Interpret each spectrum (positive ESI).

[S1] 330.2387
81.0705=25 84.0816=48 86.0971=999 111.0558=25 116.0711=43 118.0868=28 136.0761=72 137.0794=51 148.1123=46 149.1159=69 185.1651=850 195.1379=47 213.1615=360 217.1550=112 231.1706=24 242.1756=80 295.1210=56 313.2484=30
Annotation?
[M+H]+ of C16H31N3O4; a weak lead is Ile-Val-Val, CCC(C)C(N)C(=O)NC(C(=O)NC(C(=O)O)C(C)C)C(C)C or something close to it. Likely class: Polypeptides. Eluted at 3.4 min.
Fragment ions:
84.0816: C5H10N+
86.0971: C5H12N+
116.0711: C5H10NO2+
136.0761: C8H10NO+
148.1123: C10H14N+
185.1651: C10H21N2O+
195.1379: C12H19O2+
217.1550: C10H21N2O3+
242.1756: C13H24NO3+ (C3H8N2O lost)
Candidates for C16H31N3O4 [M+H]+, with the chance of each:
0.22 Ile-Val-Val, CCC(C)C(N)C(=O)NC(C(=O)NC(C(=O)O)C(C)C)C(C)C
0.19 Leu-Val-Val, CC(C)CC(N)C(=O)NC(C(=O)NC(C(=O)O)C(C)C)C(C)C
0.03 Val-Leu-Val, CC(C)CC(NC(=O)C(N)C(C)C)C(=O)NC(C(=O)O)C(C)C
0.56 not listed

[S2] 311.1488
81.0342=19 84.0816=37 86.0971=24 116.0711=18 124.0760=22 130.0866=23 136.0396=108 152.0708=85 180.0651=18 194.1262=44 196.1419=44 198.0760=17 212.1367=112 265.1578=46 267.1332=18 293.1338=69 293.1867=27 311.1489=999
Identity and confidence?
Low-mass fragments fit 130.0866 C6H12NO2+, 124.0760 C7H10NO+, 116.0711 C5H10NO2+, 86.0971 C5H12N+, 84.0816 C5H10N+, 81.0342 C5H5O+. Commonly read as 86.0971 (leucine or isoleucine immonium), 84.0816 (lysine or pipecolate immonium), though other structures fit. Eluted at 3.4 min.

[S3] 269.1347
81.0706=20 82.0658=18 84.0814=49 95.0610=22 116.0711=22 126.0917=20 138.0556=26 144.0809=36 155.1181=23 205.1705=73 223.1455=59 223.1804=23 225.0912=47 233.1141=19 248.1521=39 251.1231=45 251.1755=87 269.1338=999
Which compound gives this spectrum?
Mass differences fit 2 H2O to 233.1141. Low-mass fragments fit 116.0711 C5H10NO2+, 81.0706 C6H9+. Eluted at 3.4 min.

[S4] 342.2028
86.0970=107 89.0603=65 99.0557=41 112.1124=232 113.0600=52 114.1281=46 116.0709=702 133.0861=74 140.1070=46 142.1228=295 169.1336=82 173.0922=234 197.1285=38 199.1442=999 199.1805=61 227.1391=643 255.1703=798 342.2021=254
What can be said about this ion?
C16H28N3O5+; most likely C16H27N3O5 as [M+H]+. No structure assigned. Eluted at 3.4 min.
Fragment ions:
86.0970: C5H12N+
89.0603: C4H9O2+
99.0557: C4H7N2O+
112.1124: C7H14N+
113.0600: C6H9O2+
114.1281: C7H16N+
116.0709: C5H10NO2+
133.0861: C6H13O3+
140.1070: C8H14NO+
142.1228: C8H16NO+
169.1336: C9H17N2O+
173.0922: C7H13N2O3+
199.1442: C10H19N2O2+
199.1805: C11H23N2O+
227.1391: C11H19N2O3+
255.1703: C13H23N2O3+ (C3H5NO2 lost)
342.2021: precursor

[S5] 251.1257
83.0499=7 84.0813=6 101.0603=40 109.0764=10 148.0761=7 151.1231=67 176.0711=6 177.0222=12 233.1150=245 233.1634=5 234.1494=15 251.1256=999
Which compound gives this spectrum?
Ion formula probably C12H20NaO4+. Eluted at 3.5 min.
Fragment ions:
101.0603: C5H9O2+
233.1150: C12H18NaO3+ (H2O lost)
251.1256: precursor

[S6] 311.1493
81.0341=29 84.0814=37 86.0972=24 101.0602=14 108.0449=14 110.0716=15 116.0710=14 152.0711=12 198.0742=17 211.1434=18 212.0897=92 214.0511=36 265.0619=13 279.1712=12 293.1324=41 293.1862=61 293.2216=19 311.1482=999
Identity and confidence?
Low-mass fragments fit 152.0711 C8H10NO2+, 116.0710 C5H10NO2+, 110.0716 C5H8N3+, 108.0449 C6H6NO+, 101.0602 C5H9O2+, 86.0972 C5H12N+, 84.0814 C5H10N+, 81.0341 C5H5O+. Commonly read as 110.0716 (histidine immonium), 86.0972 (leucine or isoleucine immonium), 84.0814 (lysine or pipecolate immonium), though other structures fit. Eluted at 3.5 min.

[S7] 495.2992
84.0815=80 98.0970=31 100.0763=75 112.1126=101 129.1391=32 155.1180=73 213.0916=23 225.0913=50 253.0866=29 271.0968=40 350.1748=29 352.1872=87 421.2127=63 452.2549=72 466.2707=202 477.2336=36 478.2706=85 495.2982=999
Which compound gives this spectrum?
C28H39N4O4+; most likely C28H38N4O4 as [M+H]+. No structure assigned. A better scan would help confirm this. Eluted at 3.5 min.
Fragment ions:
84.0815: C5H10N+
98.0970: C6H12N+
100.0763: C5H10NO+
112.1126: C7H14N+
129.1391: C7H17N2+
155.1180: C8H15N2O+
213.0916: C14H13O2+
225.0913: C15H13O2+
253.0866: C16H13O3+
271.0968: C16H15O4+
350.1748: C22H24NO3+
421.2127: C25H29N2O4+ (C3H10N2 lost)
452.2549: C26H34N3O4+ (C2H5N lost)
466.2707: C27H36N3O4+ (CH3N lost)
478.2706: C28H36N3O4+ (NH3 lost)
495.2982: precursor
Candidates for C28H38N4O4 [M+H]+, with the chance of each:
0.13 O=C1CC2NCCCNCCCCN(CCCN1)C(=O)CCc1ccc(O)c(c1)Oc1ccc2cc1 (in silico)
0.87 not listed

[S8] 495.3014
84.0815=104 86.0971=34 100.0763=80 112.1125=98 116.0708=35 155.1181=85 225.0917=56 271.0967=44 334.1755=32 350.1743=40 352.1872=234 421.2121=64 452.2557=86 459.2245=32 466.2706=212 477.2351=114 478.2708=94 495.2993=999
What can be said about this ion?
Low-mass fragments fit 116.0708 C5H10NO2+, 112.1125 C7H14N+, 100.0763 C5H10NO+, 86.0971 C5H12N+, 84.0815 C5H10N+. Commonly read as 84.0815 (lysine or pipecolate immonium), though other structures fit. Eluted at 3.5 min.

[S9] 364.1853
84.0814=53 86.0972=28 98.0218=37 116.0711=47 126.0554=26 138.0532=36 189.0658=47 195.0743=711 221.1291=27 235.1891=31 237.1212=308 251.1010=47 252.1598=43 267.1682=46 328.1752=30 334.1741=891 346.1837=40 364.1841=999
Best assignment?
Ion formula probably C16H27N3NaO5+. Eluted at 3.5 min.
Fragment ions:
84.0814: C5H10N+
98.0218: C2H5NNaO2+
116.0711: C5H10NO2+
138.0532: C5H9NNaO2+
189.0658: C10H9N2O2+
195.0743: C7H12N2NaO3+
237.1212: C10H18N2NaO3+
251.1010: C10H16N2NaO4+
252.1598: C14H22NO3+
267.1682: C12H24N2NaO3+ (C4H3NO2 lost)
334.1741: C15H25N3NaO4+ (CH2O lost)
364.1841: precursor

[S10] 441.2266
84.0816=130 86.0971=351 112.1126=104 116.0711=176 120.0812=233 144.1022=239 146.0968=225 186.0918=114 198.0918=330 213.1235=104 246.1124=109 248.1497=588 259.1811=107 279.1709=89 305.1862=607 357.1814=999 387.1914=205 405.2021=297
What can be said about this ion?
C21H33N2O8+; most likely C21H32N2O8 as [M+H]+. No structure assigned. Likely class: Carboxylic acids and derivatives. Eluted at 3.6 min.
Fragment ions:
84.0816: C5H10N+
86.0971: C5H12N+
112.1126: C7H14N+
116.0711: C5H10NO2+
120.0812: C8H10N+
144.1022: C7H14NO2+
146.0968: C10H12N+
186.0918: C12H12NO+
198.0918: C13H12NO+
213.1235: C10H17N2O3+
246.1124: C14H16NO3+
248.1497: C11H22NO5+
259.1811: C16H23N2O+
279.1709: C15H23N2O3+
305.1862: C17H25N2O3+
357.1814: C20H25N2O4+ (CH8O4 lost)
387.1914: C21H27N2O5+ (3 H2O lost)
405.2021: C21H29N2O6+ (2 H2O lost)

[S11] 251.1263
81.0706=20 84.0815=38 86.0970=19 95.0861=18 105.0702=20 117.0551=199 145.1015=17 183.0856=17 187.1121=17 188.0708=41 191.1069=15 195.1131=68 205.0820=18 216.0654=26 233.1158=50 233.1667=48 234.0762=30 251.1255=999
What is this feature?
Mass differences fit H2O to 233.1158. Low-mass fragments fit 145.1015 C11H13+, 117.0551 C5H9O3+, 105.0702 C8H9+, 95.0861 C7H11+, 86.0970 C5H12N+, 84.0815 C5H10N+, 81.0706 C6H9+. Commonly read as 84.0815 (lysine or pipecolate immonium), though other structures fit. Eluted at 3.6 min.

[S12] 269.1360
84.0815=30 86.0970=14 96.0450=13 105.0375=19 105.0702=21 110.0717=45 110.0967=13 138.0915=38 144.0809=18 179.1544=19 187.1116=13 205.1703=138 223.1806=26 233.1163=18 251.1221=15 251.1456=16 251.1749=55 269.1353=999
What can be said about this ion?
Mass differences fit 2 H2O to 233.1163. Low-mass fragments fit 144.0809 C10H10N+, 110.0967 C7H12N+, 105.0702 C8H9+, 96.0450 C5H6NO+, 86.0970 C5H12N+, 84.0815 C5H10N+. Commonly read as 84.0815 (lysine or pipecolate immonium), though other structures fit. Eluted at 3.6 min.

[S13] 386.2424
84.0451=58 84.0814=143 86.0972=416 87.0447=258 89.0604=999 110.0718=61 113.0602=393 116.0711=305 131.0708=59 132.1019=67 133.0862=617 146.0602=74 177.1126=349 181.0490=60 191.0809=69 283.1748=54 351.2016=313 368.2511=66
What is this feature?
Low-mass fragments fit 133.0862 C6H13O3+, 131.0708 C6H11O3+, 116.0711 C5H10NO2+, 113.0602 C6H9O2+, 89.0604 C4H9O2+, 87.0447 C4H7O2+, 86.0972 C5H12N+, 84.0814 C5H10N+, 84.0451 C4H6NO+. Commonly read as 133.0862 (polyethylene glycol unit), 89.0604 (polyethylene glycol unit), 86.0972 (leucine or isoleucine immonium), though other structures fit. Eluted at 3.7 min.

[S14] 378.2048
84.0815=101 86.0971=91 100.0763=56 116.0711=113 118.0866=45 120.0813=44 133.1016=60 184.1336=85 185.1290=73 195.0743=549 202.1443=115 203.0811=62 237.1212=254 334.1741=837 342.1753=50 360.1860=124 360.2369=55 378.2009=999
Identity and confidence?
Low-mass fragments fit 133.1016 C10H13+, 120.0813 C8H10N+, 118.0866 C5H12NO2+, 116.0711 C5H10NO2+, 100.0763 C5H10NO+, 86.0971 C5H12N+, 84.0815 C5H10N+. Eluted at 3.7 min.

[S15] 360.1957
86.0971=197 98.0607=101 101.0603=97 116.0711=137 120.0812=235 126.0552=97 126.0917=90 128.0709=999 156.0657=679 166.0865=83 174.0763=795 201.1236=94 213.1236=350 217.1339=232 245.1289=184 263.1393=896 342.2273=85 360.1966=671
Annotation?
Ion formula probably C16H30N3O4S+. This spectrum alone may not be enough to confirm it. Eluted at 3.8 min.
Fragment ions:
86.0971: C5H12N+
98.0607: C5H8NO+
101.0603: C5H9O2+
116.0711: C5H10NO2+
120.0812: C8H10N+
126.0552: C6H8NO2+
126.0917: C7H12NO+
128.0709: C6H10NO2+
156.0657: C7H10NO3+
166.0865: C9H12NO2+
174.0763: C7H12NO4+
201.1236: C9H17N2O3+
213.1236: C10H17N2O3+
217.1339: C13H17N2O+
245.1289: C14H17N2O2+
263.1393: C14H19N2O3+ (C2H11NOS lost)
360.1966: precursor

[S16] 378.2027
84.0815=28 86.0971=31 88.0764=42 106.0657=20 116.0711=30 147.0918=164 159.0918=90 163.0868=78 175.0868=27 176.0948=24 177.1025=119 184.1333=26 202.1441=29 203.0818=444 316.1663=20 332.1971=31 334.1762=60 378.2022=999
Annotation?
Ion formula probably C19H28N3O5+. Another ion of the same compound would help confirm this. Eluted at 3.8 min.
Fragment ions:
84.0815: C5H10N+
86.0971: C5H12N+
88.0764: C4H10NO+
106.0657: C7H8N+
116.0711: C5H10NO2+
147.0918: C9H11N2+
159.0918: C10H11N2+
163.0868: C9H11N2O+
175.0868: C10H11N2O+
177.1025: C10H13N2O+
184.1333: C10H18NO2+
202.1441: C10H20NO3+
203.0818: C11H11N2O2+
316.1663: C17H22N3O3+ (C2H6O2 lost)
332.1971: C18H26N3O3+ (CH2O2 lost)
334.1762: C17H24N3O4+ (C2H4O lost)
378.2022: precursor

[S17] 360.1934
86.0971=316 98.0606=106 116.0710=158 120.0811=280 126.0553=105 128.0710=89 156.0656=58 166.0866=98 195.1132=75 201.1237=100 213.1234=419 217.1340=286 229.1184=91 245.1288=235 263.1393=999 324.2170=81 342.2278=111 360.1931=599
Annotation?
[M+H]+ of C19H25N3O4; probably Pro-Pro-Phe, O=C(O)C(Cc1ccccc1)NC(=O)C1CCCN1C(=O)C1CCCN1 or a near isomer. Likely class: Polypeptides. Eluted at 3.8 min.
Fragment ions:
86.0971: C5H12N+
98.0606: C5H8NO+
116.0710: C5H10NO2+
120.0811: C8H10N+
126.0553: C6H8NO2+
128.0710: C6H10NO2+
156.0656: C7H10NO3+
166.0866: C9H12NO2+
195.1132: C10H15N2O2+
201.1237: C9H17N2O3+
213.1234: C10H17N2O3+
217.1340: C13H17N2O+
229.1184: C10H17N2O4+
245.1288: C14H17N2O2+
263.1393: C14H19N2O3+ (C5H7NO lost)
360.1931: precursor
Candidates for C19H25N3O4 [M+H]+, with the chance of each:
0.74 Pro-Pro-Phe, O=C(O)C(Cc1ccccc1)NC(=O)C1CCCN1C(=O)C1CCCN1
0.26 not listed

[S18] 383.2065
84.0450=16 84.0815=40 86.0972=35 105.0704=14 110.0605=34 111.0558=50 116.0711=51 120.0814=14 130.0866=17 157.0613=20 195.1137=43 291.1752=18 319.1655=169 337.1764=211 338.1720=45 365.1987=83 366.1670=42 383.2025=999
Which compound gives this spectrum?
Low-mass fragments fit 157.0613 C6H9N2O3+, 130.0866 C6H12NO2+, 120.0814 C8H10N+, 116.0711 C5H10NO2+, 111.0558 C5H7N2O+, 110.0605 C6H8NO+, 105.0704 C8H9+, 86.0972 C5H12N+, 84.0815 C5H10N+, 84.0450 C4H6NO+. Commonly read as 86.0972 (leucine or isoleucine immonium), 84.0815 (lysine or pipecolate immonium), though other structures fit. Eluted at 3.9 min.

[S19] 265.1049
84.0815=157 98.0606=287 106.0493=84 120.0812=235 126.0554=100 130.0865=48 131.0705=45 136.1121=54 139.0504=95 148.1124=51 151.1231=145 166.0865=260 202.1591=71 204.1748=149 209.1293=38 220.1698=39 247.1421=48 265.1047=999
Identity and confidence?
Low-mass fragments fit 130.0865 C6H12NO2+, 126.0554 C6H8NO2+, 120.0812 C8H10N+, 98.0606 C5H8NO+, 84.0815 C5H10N+. Commonly read as 120.0812 (phenylalanine immonium), 84.0815 (lysine or pipecolate immonium), though other structures fit. Eluted at 3.9 min.

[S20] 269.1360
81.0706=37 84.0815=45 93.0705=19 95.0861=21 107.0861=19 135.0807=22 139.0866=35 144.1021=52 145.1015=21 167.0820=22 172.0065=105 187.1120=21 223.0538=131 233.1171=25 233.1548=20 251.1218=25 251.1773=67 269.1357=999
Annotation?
Low-mass fragments fit 145.1015 C11H13+, 107.0861 C8H11+, 95.0861 C7H11+, 93.0705 C7H9+, 84.0815 C5H10N+, 81.0706 C6H9+. Commonly read as 84.0815 (lysine or pipecolate immonium), though other structures fit. Eluted at 4.1 min.

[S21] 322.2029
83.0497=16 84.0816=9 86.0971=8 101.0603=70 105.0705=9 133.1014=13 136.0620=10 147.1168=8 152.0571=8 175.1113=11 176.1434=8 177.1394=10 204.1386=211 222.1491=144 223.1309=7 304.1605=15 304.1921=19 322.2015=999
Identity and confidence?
Ion formula probably C18H28NO4+. A better scan would help confirm this. Eluted at 4.1 min.
Fragment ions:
83.0497: C5H7O+
84.0816: C5H10N+
101.0603: C5H9O2+
105.0705: C8H9+
133.1014: C10H13+
147.1168: C11H15+
175.1113: C12H15O+
204.1386: C13H18NO+
222.1491: C13H20NO2+
304.1921: C18H26NO3+ (H2O lost)
322.2015: precursor

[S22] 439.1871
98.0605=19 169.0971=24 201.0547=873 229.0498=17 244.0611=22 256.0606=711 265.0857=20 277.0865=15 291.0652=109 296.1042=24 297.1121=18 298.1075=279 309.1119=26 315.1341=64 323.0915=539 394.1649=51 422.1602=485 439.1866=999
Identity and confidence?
C24H27N2O6+; most likely C24H26N2O6 as [M+H]+. No structure assigned. Eluted at 4.2 min.
Fragment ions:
201.0547: C12H9O3+
256.0606: C14H10NO4+
291.0652: C18H11O4+
298.1075: C17H16NO4+
315.1341: C17H19N2O4+
323.0915: C19H15O5+
394.1649: C23H24NO5+ (CH3NO lost)
422.1602: C24H24NO6+ (NH3 lost)
439.1866: precursor

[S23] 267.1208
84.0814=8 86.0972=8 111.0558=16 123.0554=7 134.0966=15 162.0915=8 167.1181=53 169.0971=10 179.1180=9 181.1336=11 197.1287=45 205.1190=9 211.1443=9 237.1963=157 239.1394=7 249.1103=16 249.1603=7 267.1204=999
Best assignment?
Ion formula probably C12H20NaO5+. Another ion of the same compound would help confirm this. Eluted at 4.2 min.

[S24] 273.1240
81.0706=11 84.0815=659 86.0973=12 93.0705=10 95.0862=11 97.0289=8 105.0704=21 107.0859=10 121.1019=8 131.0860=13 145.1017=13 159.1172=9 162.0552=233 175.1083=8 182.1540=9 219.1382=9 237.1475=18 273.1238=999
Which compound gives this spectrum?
Ion formula probably C15H17N2O3+. Eluted at 4.2 min.
Fragment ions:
84.0815: C5H10N+
162.0552: C9H8NO2+
273.1238: precursor
Candidates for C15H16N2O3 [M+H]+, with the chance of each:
0.07 N-(2-oxochromen-6-yl)piperidine-2-carboxamide, O=C(Nc1ccc2oc(=O)ccc2c1)C1CCCCN1
0.04 1-oxo-2-[(3S)-2-oxoazepan-3-yl]-3H-isoindole-4-carbaldehyde, O=Cc1cccc2c1CN(C1CCCCNC1=O)C2=O
0.03 4-methyl-2-[(3S)-2-oxoazepan-3-yl]isoindole-1,3-dione, Cc1cccc2c1C(=O)N(C1CCCCNC1=O)C2=O
0.86 not listed

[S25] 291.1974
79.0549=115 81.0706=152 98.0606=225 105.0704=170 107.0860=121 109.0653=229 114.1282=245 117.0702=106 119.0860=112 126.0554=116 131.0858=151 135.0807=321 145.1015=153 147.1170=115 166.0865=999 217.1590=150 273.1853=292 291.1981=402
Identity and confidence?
The ion is C18H27O3+. Eluted at 4.3 min.
Fragment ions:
79.0549: C6H7+
81.0706: C6H9+
105.0704: C8H9+
107.0860: C8H11+
109.0653: C7H9O+
117.0702: C9H9+
119.0860: C9H11+
131.0858: C10H11+
135.0807: C9H11O+
145.1015: C11H13+
147.1170: C11H15+
217.1590: C15H21O+ (C3H6O2 lost)
273.1853: C18H25O2+ (H2O lost)
291.1981: precursor

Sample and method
Organism or sample type: Mus musculus
MS platform: Q Exactive
Preparation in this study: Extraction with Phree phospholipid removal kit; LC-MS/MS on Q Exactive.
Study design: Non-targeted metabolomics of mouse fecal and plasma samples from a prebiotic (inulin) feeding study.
Extract: Phree phospholipid removal kit
Treatment: inulin prebiotic
Material: feces
Study: Plasma and Fecal Samples
